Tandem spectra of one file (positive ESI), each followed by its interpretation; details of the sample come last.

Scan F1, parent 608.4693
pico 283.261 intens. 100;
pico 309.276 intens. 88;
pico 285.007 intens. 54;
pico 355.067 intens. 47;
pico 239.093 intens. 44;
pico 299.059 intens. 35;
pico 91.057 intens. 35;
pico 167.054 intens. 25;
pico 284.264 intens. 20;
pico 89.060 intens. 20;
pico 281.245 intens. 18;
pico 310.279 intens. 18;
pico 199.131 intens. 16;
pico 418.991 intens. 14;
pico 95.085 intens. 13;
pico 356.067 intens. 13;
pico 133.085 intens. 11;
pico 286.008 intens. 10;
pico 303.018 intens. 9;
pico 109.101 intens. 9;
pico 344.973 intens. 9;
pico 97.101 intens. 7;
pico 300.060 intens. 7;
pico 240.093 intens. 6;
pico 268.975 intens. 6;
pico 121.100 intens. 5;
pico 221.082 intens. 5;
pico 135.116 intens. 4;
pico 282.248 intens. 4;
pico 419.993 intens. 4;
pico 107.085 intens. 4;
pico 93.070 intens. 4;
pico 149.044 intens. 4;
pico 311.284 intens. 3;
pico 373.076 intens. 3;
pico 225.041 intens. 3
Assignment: Ion formula probably C32H66NO9+. tR 20.0 min.

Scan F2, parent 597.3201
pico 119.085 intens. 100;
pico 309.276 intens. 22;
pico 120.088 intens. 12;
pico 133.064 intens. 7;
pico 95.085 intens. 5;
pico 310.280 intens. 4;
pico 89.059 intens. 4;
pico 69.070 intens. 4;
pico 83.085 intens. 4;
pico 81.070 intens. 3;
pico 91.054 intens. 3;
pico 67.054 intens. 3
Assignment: By mass alone: 119.085 C9H11+. Formula: undetermined. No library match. tR 19.9 min.

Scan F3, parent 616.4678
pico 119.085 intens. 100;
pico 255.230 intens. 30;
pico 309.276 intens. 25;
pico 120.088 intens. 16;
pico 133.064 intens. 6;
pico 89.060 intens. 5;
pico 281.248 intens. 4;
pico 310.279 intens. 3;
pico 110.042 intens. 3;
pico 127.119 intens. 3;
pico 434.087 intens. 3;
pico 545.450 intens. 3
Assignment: By mass alone: 119.085 C9H11+, 89.060 C4H9O2+. Formula: undetermined. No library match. tR 19.8 min.

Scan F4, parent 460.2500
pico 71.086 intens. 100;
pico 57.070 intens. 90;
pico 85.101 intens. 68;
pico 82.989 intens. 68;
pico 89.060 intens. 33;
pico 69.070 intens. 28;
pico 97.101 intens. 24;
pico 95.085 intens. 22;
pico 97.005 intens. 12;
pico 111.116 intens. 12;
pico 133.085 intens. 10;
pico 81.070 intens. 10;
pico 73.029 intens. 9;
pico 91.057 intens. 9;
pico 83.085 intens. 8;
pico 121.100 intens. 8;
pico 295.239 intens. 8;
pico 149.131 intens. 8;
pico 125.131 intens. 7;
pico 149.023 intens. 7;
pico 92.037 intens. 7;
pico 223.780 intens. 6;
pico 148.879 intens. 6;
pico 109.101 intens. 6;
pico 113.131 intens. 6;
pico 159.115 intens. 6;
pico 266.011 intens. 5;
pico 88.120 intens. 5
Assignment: By mass alone: 149.131 C11H17+, 125.131 C9H17+, 121.100 C9H13+, 113.131 C8H17+, 111.116 C8H15+, 109.101 C8H13+, 97.101 C7H13+, 95.085 C7H11+, 89.060 C4H9O2+, 85.101 C6H13+, 83.085 C6H11+, 81.070 C6H9+, 73.029 C3H5O2+, 71.086 C5H11+, 69.070 C5H9+, 57.070 C4H9+. Commonly read as 89.060 (polyethylene glycol unit), though other structures fit. Formula: undetermined. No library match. tR 19.6 min.

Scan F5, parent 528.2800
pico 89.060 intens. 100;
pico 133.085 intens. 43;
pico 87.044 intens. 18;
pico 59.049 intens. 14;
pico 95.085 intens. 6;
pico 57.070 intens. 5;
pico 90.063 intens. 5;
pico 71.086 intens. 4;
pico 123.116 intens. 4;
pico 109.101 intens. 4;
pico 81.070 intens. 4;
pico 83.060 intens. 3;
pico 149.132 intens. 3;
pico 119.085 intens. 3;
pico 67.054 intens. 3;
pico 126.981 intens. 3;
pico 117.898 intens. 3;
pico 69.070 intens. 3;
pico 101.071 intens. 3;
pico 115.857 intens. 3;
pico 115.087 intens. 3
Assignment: By mass alone: 95.085 C7H11+, 89.060 C4H9O2+, 87.044 C4H7O2+, 59.049 C3H7O+, 57.070 C4H9+. Commonly read as 89.060 (polyethylene glycol unit), though other structures fit. Formula: undetermined. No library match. tR 19.7 min.

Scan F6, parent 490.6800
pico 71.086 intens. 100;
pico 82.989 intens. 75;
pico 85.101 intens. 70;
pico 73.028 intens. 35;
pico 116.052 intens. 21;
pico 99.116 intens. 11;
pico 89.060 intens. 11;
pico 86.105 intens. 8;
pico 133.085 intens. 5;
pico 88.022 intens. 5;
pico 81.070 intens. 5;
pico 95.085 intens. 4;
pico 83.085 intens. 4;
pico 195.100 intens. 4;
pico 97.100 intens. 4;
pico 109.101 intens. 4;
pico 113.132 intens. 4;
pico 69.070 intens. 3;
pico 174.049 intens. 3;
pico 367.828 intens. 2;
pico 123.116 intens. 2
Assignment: By mass alone: 99.116 C7H15+, 89.060 C4H9O2+, 85.101 C6H13+, 73.028 C3H5O2+, 71.086 C5H11+. Formula: undetermined. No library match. tR 19.6 min.

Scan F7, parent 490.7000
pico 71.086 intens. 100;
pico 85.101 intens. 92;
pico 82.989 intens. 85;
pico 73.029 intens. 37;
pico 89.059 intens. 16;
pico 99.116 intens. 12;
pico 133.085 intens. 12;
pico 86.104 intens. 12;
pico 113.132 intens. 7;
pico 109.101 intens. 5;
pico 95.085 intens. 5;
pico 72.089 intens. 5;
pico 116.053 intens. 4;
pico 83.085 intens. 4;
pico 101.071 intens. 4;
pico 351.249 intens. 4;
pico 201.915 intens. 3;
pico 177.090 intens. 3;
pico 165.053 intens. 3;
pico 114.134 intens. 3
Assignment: By mass alone: 133.085 C6H13O3+, 113.132 C8H17+, 109.101 C8H13+, 99.116 C7H15+, 95.085 C7H11+, 89.059 C4H9O2+, 85.101 C6H13+, 73.029 C3H5O2+, 71.086 C5H11+. Commonly read as 89.059 (polyethylene glycol unit), though other structures fit. Formula: undetermined. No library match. tR 19.7 min.

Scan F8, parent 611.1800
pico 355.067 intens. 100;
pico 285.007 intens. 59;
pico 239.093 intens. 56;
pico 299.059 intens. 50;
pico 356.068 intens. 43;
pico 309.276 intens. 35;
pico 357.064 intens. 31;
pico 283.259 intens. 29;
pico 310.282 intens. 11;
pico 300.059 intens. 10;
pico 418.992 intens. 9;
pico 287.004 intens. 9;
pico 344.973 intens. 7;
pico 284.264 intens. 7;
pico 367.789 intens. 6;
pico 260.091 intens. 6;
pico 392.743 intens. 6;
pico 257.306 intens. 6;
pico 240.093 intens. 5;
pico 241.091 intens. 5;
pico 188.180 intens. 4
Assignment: Likely siloxane background ion. (p = 0.95). tR 19.6 min.

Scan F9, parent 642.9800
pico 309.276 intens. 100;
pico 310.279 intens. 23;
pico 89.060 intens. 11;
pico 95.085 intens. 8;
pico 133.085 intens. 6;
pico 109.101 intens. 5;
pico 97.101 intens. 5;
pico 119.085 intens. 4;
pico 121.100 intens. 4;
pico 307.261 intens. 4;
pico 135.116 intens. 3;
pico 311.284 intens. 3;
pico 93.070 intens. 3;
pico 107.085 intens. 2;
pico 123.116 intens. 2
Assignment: By mass alone: 95.085 C7H11+, 89.060 C4H9O2+. Formula: undetermined. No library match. tR 19.9 min.

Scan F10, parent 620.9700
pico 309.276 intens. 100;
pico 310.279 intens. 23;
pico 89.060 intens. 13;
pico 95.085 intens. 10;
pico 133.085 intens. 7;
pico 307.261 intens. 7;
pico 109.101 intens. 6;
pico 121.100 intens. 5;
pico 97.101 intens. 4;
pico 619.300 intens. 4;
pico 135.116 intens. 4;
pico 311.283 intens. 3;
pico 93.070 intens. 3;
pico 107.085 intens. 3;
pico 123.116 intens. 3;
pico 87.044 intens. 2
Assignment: By mass alone: 121.100 C9H13+, 109.101 C8H13+, 95.085 C7H11+, 89.060 C4H9O2+. Formula: undetermined. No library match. tR 19.9 min.

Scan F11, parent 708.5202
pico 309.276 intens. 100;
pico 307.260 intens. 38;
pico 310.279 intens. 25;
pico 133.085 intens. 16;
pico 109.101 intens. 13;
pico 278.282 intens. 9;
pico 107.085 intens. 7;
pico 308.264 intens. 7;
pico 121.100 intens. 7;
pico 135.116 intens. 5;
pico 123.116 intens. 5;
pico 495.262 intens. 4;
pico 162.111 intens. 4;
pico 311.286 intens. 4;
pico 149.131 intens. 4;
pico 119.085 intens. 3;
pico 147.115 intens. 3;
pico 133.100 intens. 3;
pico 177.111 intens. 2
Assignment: Ion formula probably C37H74NO11+. (p = 0.66). tR 19.9 min.
Ranked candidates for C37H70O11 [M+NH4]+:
CCCCCCCCC=CCCCCCCCC(=O)OCCOCCOCCOCCOCCOCCOCCOCCC(=O)OCC (in silico), p=14%
other, p=86%
Assigned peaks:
309.276: C20H37O2+
307.260: C20H35O2+
278.282: C19H36N+
162.111: C7H16NO3+
135.116: C10H15+
123.116: C9H15+
121.100: C9H13+
109.101: C8H13+
107.085: C8H11+

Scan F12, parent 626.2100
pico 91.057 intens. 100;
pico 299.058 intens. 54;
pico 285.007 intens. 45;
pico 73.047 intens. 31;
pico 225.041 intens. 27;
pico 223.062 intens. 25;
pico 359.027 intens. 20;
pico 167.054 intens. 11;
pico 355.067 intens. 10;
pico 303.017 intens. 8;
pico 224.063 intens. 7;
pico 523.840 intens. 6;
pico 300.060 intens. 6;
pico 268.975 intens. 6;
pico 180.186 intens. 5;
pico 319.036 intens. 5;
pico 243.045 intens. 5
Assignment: Likely siloxane background ion. (p = 0.95). tR 19.7 min.

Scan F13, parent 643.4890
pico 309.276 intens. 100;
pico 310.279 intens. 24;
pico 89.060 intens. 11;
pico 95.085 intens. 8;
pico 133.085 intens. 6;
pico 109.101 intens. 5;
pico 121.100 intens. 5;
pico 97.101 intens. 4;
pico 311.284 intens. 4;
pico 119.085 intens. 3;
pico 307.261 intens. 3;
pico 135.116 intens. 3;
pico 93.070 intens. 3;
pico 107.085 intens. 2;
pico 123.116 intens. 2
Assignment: Formula candidates: C40H67O6+, score 0.78. Top candidate: [M+H]+ of C40H66O6. If C40H67O6+: assigned ions: 309.276 C20H37O2+, 121.100 C9H13+, 109.101 C8H13+, 97.101 C7H13+, 95.085 C7H11+. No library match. tR 19.9 min.

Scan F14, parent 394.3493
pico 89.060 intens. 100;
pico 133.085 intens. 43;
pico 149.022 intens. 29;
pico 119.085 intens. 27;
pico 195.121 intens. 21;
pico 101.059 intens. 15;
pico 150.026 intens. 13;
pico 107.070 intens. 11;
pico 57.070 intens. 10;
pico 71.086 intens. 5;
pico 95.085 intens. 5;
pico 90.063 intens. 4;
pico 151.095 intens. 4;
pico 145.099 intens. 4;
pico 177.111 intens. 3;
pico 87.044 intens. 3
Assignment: Ion C21H48NO5+, likely [M+NH4]+ of C21H44O5; structure open. (p = 0.88). tR 19.9 min.
Ranked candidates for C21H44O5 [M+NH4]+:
2-[2-[2-(2-tridecoxyethoxy)ethoxy]ethoxy]ethanol, CCCCCCCCCCCCCOCCOCCOCCOCCO, p=16%
CCCCCCCCCCCC(C)OCCOCCOCCOCCO (in silico), p=3%
other, p=81%
Assigned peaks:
151.095: C6H15O4+
119.085: C9H11+
107.070: C4H11O3+
101.059: C5H9O2+
95.085: C7H11+
71.086: C5H11+
57.070: C4H9+

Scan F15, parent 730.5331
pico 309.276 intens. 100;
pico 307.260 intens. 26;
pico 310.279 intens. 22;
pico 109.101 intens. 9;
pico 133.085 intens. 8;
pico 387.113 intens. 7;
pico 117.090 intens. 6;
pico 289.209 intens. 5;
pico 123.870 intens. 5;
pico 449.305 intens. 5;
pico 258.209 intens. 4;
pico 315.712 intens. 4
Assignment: Ion formula probably C40H77NO8P+. (p = 0.84). tR 19.6 min.
Assigned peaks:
309.276: C20H37O2+
307.260: C20H35O2+
117.090: C6H13O2+
109.101: C8H13+

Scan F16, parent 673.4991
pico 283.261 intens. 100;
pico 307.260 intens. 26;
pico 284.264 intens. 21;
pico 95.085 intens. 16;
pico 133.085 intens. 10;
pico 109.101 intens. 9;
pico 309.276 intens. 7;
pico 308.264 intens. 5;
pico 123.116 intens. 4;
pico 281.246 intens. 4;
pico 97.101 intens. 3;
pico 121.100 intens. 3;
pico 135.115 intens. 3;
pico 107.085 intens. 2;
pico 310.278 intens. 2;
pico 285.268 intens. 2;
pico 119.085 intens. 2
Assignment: Formula candidates: C41H69O7+, score 0.75. Top candidate: [M+H]+ of C41H68O7. If C41H69O7+: fragment formulas: 309.276 C20H37O2+, 307.260 C20H35O2+, 283.261 C18H35O2+, 281.246 C18H33O2+, 123.116 C9H15+, 109.101 C8H13+, 95.085 C7H11+. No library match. tR 19.9 min.

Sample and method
Source: Theonella swinhoei
Mass spectrometer: Q Exactive
Strain: yellow chemotype
Study: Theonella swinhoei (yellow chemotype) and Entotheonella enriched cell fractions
